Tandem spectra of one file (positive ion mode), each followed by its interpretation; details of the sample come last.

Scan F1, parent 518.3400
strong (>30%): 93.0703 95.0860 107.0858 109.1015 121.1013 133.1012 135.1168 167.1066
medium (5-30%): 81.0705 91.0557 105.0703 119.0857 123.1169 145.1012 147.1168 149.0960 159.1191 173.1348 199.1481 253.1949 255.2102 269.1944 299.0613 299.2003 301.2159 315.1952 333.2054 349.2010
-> By mass alone: 135.1168 C10H15+, 109.1015 C8H13+, 107.0858 C8H11+, 95.0860 C7H11+, 93.0703 C7H9+. tR 5.6 min.

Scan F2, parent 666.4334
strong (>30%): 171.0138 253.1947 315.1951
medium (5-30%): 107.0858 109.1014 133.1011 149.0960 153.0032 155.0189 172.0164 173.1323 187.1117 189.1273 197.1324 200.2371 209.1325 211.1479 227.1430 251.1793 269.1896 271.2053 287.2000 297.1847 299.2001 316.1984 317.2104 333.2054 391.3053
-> Formula candidates: C33H65NO10P+ 0.59. Assuming C33H65NO10P+: peaks explained: 315.1951 C20H27O3+, 271.2053 C19H27O+, 253.1947 C19H25+. tR 5.6 min.

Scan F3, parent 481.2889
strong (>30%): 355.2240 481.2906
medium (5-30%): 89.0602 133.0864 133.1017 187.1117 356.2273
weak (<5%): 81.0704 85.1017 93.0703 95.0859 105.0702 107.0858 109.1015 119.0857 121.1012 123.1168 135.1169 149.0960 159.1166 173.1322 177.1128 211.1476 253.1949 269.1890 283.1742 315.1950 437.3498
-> By mass alone: 109.1015 C8H13+, 107.0858 C8H11+, 95.0859 C7H11+, 93.0703 C7H9+, 89.0602 C4H9O2+. Possible markers: 89.0602 (polyethylene glycol unit). tR 5.6 min.

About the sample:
Study organism: Homo sapiens
Acquired on: Q Exactive
Study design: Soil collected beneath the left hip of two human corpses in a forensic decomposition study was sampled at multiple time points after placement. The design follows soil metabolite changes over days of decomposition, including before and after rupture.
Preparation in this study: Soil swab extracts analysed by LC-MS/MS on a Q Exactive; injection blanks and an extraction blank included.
Sample metadata: time: 0 days since placement; setting: pine forest; health: pre rupture; treatment: corpse decomposition; material: soil beneath corpse left hip
Project: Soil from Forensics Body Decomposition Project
Keywords: Corpse, Swab, Decomposition
